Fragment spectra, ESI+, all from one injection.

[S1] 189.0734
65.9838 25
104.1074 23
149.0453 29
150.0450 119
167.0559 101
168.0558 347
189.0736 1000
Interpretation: No formula scored well. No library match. RT = 17.1 min

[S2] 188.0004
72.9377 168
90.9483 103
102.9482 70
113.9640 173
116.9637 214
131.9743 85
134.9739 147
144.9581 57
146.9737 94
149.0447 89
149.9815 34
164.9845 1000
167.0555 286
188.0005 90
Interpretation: Reads as inorganic or metal-containing ion. RT = 15.6 min

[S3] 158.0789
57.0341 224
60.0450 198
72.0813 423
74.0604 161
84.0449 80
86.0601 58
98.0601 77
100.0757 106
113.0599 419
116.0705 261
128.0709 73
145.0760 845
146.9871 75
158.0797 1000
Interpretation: By mass alone: 116.0705 C5H10NO2+, 86.0601 C4H8NO+, 84.0449 C4H6NO+, 74.0604 C3H8NO+, 72.0813 C4H10N+. No formula scored well. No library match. RT = 17.1 min

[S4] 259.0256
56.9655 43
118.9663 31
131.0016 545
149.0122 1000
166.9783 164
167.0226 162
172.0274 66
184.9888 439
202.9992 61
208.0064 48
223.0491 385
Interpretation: Reads as metal adduct ion. RT = 16.0 min

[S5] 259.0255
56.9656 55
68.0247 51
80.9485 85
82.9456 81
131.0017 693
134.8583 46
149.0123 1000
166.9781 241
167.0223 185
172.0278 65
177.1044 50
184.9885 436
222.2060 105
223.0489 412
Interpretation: Reads as metal adduct ion. RT = 14.2 min

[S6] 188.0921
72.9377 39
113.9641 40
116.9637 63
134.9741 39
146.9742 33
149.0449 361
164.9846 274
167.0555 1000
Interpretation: Reads as siloxane background ion. RT = 16.0 min

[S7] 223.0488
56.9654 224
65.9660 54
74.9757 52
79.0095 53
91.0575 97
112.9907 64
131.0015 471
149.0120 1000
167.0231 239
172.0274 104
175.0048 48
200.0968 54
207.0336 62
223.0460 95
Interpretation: Reads as calcium adduct ion (CaC6H15O6+). RT = 15.0 min

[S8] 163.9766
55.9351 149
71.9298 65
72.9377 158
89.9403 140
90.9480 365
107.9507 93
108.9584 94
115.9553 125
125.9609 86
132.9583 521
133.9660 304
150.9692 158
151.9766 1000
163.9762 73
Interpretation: Reads as inorganic or metal-containing ion. RT = 15.8 min

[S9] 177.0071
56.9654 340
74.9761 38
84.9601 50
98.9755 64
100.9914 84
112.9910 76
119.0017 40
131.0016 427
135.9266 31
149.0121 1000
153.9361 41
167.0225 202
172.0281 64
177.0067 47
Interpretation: Reads as calcium adduct ion (CaC4H9O5+). RT = 15.4 min

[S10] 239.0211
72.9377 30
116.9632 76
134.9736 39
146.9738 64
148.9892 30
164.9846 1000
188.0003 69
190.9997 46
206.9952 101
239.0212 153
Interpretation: Reads as iron adduct ion (FeC6H15O6+). RT = 16.7 min

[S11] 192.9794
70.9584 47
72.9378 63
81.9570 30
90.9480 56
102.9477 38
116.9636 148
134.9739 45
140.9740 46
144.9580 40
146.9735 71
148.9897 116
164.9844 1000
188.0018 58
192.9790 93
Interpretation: Reads as inorganic or metal-containing ion. RT = 15.8 min

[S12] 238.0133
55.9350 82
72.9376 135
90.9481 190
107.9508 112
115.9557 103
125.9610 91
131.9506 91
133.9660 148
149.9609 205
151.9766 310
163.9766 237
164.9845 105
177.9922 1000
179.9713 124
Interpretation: Reads as inorganic or metal-containing ion. RT = 15.6 min

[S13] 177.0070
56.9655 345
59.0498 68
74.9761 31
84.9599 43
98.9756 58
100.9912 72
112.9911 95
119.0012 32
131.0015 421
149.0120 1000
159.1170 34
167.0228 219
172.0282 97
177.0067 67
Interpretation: Reads as calcium adduct ion (CaC4H9O5+). RT = 14.0 min

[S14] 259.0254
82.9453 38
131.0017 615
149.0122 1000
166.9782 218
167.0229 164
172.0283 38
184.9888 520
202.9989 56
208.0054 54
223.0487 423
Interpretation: Reads as metal adduct ion. RT = 15.5 min

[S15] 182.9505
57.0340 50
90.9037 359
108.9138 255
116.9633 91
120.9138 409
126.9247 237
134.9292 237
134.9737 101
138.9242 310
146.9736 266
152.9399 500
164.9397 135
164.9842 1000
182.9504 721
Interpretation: Reads as inorganic or metal-containing ion. RT = 16.4 min

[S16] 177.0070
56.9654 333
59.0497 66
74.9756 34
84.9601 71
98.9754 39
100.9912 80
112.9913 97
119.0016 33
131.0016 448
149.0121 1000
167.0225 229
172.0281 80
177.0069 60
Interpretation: Reads as calcium adduct ion (CaC4H9O5+). RT = 14.4 min

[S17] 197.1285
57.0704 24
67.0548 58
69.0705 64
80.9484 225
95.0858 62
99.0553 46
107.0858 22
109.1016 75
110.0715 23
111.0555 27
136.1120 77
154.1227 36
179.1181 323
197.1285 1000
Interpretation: Tentatively Dethiobiotin, CC1NC(=O)NC1CCCCCC(=O)O (C10H18N2O3, [M+H-H2O]+). RT = 17.1 min.
Fragment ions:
- 197.1285 = precursor
- 179.1181 = C10H15N2O+ (loss of H2O)
- 154.1227 = C9H16NO+ (loss of HNCO)
- 136.1120 = C9H14N+ (loss of CH3NO2)
- 111.0555 = C5H7N2O+ (loss of C5H10O)
- 109.1016 = C8H13+ (loss of C2H4N2O2)
- 107.0858 = C8H11+ (loss of C2H6N2O2)
- 99.0553 = C4H7N2O+ (loss of C6H10O)
- 95.0858 = C7H11+
- 69.0705 = C5H9+
- 67.0548 = C5H7+
- 57.0704 = C4H9+
Chance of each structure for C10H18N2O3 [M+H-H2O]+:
- Dethiobiotin, CC1NC(=O)NC1CCCCCC(=O)O: 0.53
- 6-(2-oxo-1,3-diazinan-4-yl)hexanoic acid, O=C(O)CCCCCC1CCNC(=O)N1: 0.15
- other: 0.32

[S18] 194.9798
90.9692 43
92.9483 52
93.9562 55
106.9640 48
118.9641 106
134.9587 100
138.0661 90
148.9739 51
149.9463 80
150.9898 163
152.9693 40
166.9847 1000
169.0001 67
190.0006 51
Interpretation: Reads as inorganic or metal-containing ion. RT = 15.3 min

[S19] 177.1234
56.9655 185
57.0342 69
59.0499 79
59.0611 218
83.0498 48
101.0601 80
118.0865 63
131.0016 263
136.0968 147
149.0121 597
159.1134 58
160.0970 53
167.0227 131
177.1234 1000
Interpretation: Likely formula C7H16N2O3 ([M+H]+, ion C7H17N2O3+). RT = 17.0 min

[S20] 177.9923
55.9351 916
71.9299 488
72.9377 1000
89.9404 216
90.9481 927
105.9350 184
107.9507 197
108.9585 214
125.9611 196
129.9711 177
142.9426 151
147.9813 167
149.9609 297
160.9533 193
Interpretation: Reads as inorganic or metal-containing ion. RT = 15.9 min

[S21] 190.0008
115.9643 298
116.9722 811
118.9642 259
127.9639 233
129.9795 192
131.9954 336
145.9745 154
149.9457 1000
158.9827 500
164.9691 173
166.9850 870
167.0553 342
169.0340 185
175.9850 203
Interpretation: Reads as inorganic or metal-containing ion. RT = 15.3 min

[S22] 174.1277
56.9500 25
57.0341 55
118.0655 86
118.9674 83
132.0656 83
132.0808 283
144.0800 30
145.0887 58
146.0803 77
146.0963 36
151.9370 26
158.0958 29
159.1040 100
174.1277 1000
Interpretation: [M+H]+ of C12H15N, probably 2,2,4-Trimethyl-1,2-dihydroquinoline, CC1=CC(C)(C)Nc2ccccc21. RT = 15.8 min.
Fragment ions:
- 174.1277 = precursor
- 159.1040 = C11H13N+•
- 158.0958 = C11H12N+ (loss of CH4)
- 146.0963 = C10H12N+ (loss of C2H4)
- 145.0887 = C10H11N+•
- 132.0808 = C9H10N+ (loss of C3H6)
- 118.0655 = C8H8N+ (loss of C4H8)
Chance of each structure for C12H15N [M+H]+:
- 2,2,4-Trimethyl-1,2-dihydroquinoline, CC1=CC(C)(C)Nc2ccccc21: 0.81
- other: 0.19

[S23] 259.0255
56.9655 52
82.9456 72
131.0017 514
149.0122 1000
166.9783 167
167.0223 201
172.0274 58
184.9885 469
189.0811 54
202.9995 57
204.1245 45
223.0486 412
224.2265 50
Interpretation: Reads as metal adduct ion. RT = 14.6 min

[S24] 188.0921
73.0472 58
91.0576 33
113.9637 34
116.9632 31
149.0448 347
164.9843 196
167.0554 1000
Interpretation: Reads as siloxane background ion. RT = 14.4 min

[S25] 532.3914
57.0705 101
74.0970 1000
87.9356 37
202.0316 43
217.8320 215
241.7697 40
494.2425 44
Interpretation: By mass alone: 74.0970 C4H12N+, 57.0705 C4H9+. No formula scored well. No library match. RT = 13.7 min

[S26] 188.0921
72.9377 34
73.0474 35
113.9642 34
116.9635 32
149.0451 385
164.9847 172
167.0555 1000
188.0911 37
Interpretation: Reads as siloxane background ion. RT = 13.7 min

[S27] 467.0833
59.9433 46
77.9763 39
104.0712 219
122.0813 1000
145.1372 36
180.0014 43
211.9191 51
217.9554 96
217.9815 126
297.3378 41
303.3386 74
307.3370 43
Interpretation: By mass alone: 122.0813 C4H12NO3+, 104.0712 C4H10NO2+. No formula scored well. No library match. RT = 17.0 min

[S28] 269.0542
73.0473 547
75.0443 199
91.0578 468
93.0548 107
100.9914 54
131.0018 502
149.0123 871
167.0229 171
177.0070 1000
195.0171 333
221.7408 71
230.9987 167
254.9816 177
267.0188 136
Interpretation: Reads as metal adduct ion. RT = 16.5 min

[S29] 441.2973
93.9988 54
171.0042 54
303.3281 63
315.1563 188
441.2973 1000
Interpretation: Likely formula C26H42O4 ([M+Na]+, ion C26H42NaO4+). Class: Benzene and substituted derivatives. RT = 14.2 min.
Fragment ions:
- 441.2973 = precursor
- 315.1563 = C17H24NaO4+
Chance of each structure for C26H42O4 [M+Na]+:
- Diisononyl phthalate, CC(C)CCCCCCOC(=O)c1ccccc1C(=O)OCCCCCCC(C)C: 0.38
- Bis(3,5,5-trimethylhexyl) phthalate, CC(CCOC(=O)c1ccccc1C(=O)OCCC(C)CC(C)(C)C)CC(C)(C)C: 0.07
- bis(2-methyloctyl) benzene-1,2-dicarboxylate, CCCCCCC(C)COC(=O)c1ccccc1C(=O)OCC(C)CCCCCC: 0.04
- Dinonyl phthalate, CCCCCCCCCOC(=O)c1ccccc1C(=O)OCCCCCCCCC: 0.03
- other: 0.48

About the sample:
Mass spectrometer: Q Exactive HF
Preparation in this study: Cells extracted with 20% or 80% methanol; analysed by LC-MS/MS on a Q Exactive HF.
Medium: BG11
Extract: 20% methanol
Run type: medium control
Project: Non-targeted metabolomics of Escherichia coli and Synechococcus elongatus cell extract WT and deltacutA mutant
